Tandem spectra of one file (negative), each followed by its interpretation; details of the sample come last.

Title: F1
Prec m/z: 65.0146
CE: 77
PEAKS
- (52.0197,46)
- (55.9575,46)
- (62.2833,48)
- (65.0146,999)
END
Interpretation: Tentative composition C3HN2-. This scan alone may not settle the call. tR 11.8 min.

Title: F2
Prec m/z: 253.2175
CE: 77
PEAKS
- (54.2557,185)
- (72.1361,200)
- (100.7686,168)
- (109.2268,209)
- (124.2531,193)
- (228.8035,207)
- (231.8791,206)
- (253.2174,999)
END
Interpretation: Ion formula C16H29O2-; adduct and structure open. This scan alone may not settle the call. Some main peaks are unassigned, so the spectrum may be mixed. tR 11.8 min.

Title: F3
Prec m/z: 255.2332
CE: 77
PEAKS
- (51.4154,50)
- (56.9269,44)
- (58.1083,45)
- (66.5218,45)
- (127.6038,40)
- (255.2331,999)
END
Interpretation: Tentative composition C16H31O2-. This scan alone may not settle the call. tR 11.8 min.

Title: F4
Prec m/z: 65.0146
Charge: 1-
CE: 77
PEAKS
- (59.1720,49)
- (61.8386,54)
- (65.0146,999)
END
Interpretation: Ion formula C3HN2-; adduct and structure open. This scan alone may not settle the call. tR 11.7 min.

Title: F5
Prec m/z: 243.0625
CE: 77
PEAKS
- (101.4523,329)
- (122.1022,355)
- (127.0516,999) (C5H7N2O2-)
- (128.0364,542) (C5H6NO3-)
- (193.5513,345)
END
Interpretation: Ion formula C9H11N2O6-; adduct and structure open. Class: Carboxylic acids and derivatives. (p = 0.94). tR 11.7 min.
Ranked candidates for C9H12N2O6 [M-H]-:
- CN1CC(=O)NCC(=O)OCC(=O)OCC1=O (in silico) 7%
- C=COC(=O)C(=O)NC(CCC(N)=O)C(=O)O (in silico) 3%
- CC1NC(=O)COC(=O)COC(=O)CNC1=O (in silico) 3%
- not listed 87%

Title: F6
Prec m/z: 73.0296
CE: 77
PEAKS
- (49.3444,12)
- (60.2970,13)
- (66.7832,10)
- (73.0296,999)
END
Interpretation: Ion formula C3H5O2-; adduct and structure open. May be an in-source fragment. tR 11.9 min.

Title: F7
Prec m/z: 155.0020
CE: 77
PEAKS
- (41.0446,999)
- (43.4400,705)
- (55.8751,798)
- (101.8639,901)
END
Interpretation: Tentative composition C3H7O5S-. This scan alone may not settle the call. tR 11.8 min.

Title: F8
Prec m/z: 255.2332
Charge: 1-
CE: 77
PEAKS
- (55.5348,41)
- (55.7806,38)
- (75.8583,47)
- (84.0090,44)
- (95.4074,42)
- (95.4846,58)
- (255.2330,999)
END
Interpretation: Ion formula C16H31O2-; adduct and structure open. This scan alone may not settle the call. tR 11.8 min.

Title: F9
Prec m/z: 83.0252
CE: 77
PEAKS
- (41.0146,402)
- (63.1654,52)
- (68.0018,83) (C2N2O-•)
- (83.0253,999) (precursor)
END
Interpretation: Ion C3H3N2O-, likely [M-H]- of C3H4N2O; structure open. (p = 0.99). tR 11.8 min.
Ranked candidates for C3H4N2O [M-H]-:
- N-cyanoacetamide, CC(=O)NC#N 39%
- not listed 61%

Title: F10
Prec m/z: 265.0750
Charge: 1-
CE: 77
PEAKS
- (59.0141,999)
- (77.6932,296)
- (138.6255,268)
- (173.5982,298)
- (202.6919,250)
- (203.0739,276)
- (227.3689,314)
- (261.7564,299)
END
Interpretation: Tentative composition C10H17O6S-. This scan alone may not settle the call. Some main peaks are unassigned, so the spectrum may be mixed. tR 11.8 min.

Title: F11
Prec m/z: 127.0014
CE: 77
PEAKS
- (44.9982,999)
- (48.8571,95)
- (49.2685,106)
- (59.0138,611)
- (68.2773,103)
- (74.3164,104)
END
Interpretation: Reads as salt cluster ion (C3H4O4Na-). (p = 0.97). tR 11.9 min.

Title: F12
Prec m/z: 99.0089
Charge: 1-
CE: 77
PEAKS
- (55.0190,906) (C3H3O- (loss of CO2))
- (55.0439,135)
- (89.7769,151)
- (99.0089,999) (precursor)
END
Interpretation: Ion C4H3O3-, likely [M-H]- of C4H4O3; structure open. (p = 0.96). tR 11.9 min.
Ranked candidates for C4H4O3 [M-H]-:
- Succinic anhydride, O=C1CCC(=O)O1 8%
- O=C(O)C1=CC1O (in silico) 3%
- not listed 89%

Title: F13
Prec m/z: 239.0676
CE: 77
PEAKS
- (82.0300,128) (C4H4NO-)
- (84.0455,74) (C4H6NO-)
- (116.9287,72)
- (128.0355,999) (C5H6NO3-)
END
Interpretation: Ion C10H11N2O5-, likely [M-H]- of C10H12N2O5; structure open. (p = 0.85). tR 11.8 min.
Ranked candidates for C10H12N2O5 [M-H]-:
- O=C1CCC(C(=O)OC(=O)C2CCC(=O)N2)N1 32%
- O=C1CCC(C(=O)N2C(=O)CCC2C(=O)O)N1 12%
- O=C1CCCN1C(=O)OC(=O)N1CCCC1=O 3%
- not listed 53%

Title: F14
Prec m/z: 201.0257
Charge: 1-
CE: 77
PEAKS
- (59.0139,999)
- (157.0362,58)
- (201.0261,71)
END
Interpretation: Ranked ion formulas (unconfirmed): C5H13O4S2- (score 0.12, explains 56%). tR 11.8 min.

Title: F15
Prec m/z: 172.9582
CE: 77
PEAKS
- (76.9702,243) (CHO2S- (loss of CH4O3S))
- (108.9418,73) (CHO2S2- (loss of CH2O2 + H2O))
- (154.9476,999) (C2H3O4S2- (loss of H2O))
- (169.0378,66)
- (172.9579,88) (precursor)
END
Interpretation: Tentative composition C2H5O5S2-. This scan alone may not settle the call. (p = 0.70). tR 11.8 min.

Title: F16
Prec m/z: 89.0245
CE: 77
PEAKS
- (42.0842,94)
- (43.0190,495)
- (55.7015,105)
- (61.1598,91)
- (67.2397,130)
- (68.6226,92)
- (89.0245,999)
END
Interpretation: Ion formula C3H5O3-; adduct and structure open. This scan alone may not settle the call. tR 11.8 min.

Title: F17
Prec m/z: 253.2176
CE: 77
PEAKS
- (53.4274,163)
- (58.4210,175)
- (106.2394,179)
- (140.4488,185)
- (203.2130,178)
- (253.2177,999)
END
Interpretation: Ion formula C16H29O2-; adduct and structure open. This scan alone may not settle the call. tR 11.8 min.

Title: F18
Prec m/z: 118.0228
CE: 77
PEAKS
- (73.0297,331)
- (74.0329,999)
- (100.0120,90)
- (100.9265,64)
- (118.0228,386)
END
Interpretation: Ion formula C4H5O4-; adduct and structure open. The selected precursor is its M+1 isotope peak. tR 11.9 min.

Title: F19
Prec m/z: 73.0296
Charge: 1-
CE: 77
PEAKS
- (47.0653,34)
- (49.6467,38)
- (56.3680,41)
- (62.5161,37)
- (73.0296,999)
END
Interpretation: Ion formula C3H5O2-; adduct and structure open. May be an in-source fragment. tR 11.8 min.

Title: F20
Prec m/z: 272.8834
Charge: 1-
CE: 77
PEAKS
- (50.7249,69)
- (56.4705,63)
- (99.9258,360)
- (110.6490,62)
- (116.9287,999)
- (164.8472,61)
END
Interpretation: Likely inorganic or metal-containing ion. This scan alone may not settle the call. (p = 0.78). tR 11.8 min.

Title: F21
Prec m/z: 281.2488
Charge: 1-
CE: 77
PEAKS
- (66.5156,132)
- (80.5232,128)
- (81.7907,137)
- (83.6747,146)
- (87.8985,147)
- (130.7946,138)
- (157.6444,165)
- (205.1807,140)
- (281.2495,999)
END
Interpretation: Ion formula C18H33O2-; adduct and structure open. This scan alone may not settle the call. Some main peaks are unassigned, so the spectrum may be mixed. tR 11.9 min.

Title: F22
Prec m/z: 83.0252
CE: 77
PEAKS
- (41.0146,441)
- (41.9988,69) (CNO- (loss of C2H3N))
- (71.6418,89)
- (83.0252,999) (precursor)
END
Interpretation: Ion C3H3N2O-, likely [M-H]- of C3H4N2O; structure open. (p = 0.98). tR 11.9 min.
Ranked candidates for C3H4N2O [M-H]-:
- N-cyanoacetamide, CC(=O)NC#N 35%
- not listed 65%

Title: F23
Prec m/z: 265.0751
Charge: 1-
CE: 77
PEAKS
- (59.0140,999) (C2H3O2-)
- (99.0910,211)
- (148.1307,178)
- (201.7772,193)
END
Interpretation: Ion formula C10H17O6S-; adduct and structure open. This scan alone may not settle the call. (p = 0.92). tR 11.9 min.

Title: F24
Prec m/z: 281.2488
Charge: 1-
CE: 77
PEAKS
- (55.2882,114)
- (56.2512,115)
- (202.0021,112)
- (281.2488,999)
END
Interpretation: Ion formula C18H33O2-; adduct and structure open. This scan alone may not settle the call. tR 11.7 min.

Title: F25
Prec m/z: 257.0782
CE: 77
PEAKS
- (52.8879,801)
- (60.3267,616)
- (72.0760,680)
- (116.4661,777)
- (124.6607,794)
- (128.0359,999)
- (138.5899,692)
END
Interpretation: Ion formula C10H13N2O6-; adduct and structure open. This scan alone may not settle the call. Some main peaks are unassigned, so the spectrum may be mixed. tR 11.8 min.

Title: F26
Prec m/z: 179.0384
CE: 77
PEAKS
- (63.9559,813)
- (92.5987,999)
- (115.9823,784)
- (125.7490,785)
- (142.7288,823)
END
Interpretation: Tentative composition C6H11O4S-. Another ion of the same compound would help confirm this. Some main peaks are unassigned, so the spectrum may be mixed. tR 11.8 min.

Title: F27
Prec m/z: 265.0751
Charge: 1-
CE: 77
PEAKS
- (50.3836,223)
- (59.0140,999) (C2H3O2-)
- (143.5821,248)
- (160.7559,247)
- (206.0704,237)
END
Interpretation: Ion formula C10H17O6S-; adduct and structure open. This scan alone may not settle the call. (p = 0.92). tR 11.8 min.

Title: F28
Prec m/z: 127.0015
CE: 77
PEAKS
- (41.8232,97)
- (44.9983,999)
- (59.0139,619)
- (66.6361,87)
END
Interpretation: Reads as salt cluster ion (C3H4O4Na-). (p = 0.97). tR 11.7 min.

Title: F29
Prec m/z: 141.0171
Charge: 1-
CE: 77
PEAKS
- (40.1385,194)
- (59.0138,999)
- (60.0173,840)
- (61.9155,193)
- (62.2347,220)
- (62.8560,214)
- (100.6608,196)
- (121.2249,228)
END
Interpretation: Tentative composition C4H6NaO4-. Another ion of the same compound would help confirm this. Some main peaks are unassigned, so the spectrum may be mixed. tR 11.9 min.

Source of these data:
Organism or sample type: Escherichia coli
MS platform: Thermo Orbitrap Exploris 240
Preparation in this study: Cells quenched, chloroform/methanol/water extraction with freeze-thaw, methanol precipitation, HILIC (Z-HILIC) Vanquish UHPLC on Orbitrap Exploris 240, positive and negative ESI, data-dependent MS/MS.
This injection: time: 2 h; strain: clinical isolate; material: bacterial cell pellet; treatment: untreated growth control
Study: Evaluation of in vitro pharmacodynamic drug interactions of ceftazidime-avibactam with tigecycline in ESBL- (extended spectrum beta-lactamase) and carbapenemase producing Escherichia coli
